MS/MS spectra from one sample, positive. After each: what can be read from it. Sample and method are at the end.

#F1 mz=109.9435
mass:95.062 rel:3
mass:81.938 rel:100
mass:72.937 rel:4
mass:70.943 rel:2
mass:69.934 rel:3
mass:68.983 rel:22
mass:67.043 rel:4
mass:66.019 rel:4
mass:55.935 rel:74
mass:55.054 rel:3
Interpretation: Reads as inorganic or metal-containing ion.

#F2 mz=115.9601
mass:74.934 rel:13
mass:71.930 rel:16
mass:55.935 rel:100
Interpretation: Reads as inorganic or metal-containing ion.

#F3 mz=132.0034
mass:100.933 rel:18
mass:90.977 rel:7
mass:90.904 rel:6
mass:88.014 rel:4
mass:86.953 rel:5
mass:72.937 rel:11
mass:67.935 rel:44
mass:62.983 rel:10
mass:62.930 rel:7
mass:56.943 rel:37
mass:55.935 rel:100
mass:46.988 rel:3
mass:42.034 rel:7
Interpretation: Reads as inorganic or metal-containing ion.

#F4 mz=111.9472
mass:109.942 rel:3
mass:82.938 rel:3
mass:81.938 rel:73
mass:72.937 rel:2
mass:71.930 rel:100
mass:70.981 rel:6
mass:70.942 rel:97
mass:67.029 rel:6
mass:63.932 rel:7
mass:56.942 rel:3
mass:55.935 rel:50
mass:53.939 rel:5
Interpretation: Reads as inorganic or metal-containing ion.

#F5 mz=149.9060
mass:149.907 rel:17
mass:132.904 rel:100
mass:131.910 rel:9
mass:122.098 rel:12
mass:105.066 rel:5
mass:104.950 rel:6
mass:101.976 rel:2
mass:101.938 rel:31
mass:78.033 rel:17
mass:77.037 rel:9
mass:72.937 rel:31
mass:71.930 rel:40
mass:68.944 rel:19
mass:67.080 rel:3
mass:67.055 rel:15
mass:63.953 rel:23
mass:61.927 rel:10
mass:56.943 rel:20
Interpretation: Reads as inorganic or metal-containing ion.

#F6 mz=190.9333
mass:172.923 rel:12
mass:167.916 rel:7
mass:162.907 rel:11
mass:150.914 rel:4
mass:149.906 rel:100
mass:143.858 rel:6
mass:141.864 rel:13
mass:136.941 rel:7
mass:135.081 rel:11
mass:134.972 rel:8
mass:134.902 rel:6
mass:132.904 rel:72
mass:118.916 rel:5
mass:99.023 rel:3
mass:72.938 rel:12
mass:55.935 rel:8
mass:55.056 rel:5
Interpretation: Reads as inorganic or metal-containing ion.

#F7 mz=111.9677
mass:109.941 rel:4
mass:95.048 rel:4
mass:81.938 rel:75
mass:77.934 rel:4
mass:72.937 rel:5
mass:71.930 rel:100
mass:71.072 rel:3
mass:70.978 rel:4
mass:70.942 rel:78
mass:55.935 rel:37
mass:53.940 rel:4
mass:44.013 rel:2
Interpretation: Reads as inorganic or metal-containing ion.

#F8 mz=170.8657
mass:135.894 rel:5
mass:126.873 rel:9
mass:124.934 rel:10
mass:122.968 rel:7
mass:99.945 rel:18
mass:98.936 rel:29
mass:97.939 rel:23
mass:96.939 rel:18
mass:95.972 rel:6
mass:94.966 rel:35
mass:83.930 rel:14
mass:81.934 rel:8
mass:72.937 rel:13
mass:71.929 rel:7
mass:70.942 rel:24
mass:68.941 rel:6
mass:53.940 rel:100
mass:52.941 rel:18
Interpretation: Reads as inorganic or metal-containing ion.

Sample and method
Organism or sample type: Homo sapiens
Acquired on: 6545 Q-TOF LC/MS
Study: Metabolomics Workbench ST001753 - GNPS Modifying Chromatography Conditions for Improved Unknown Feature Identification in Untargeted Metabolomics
Tags: GNPS
Accession: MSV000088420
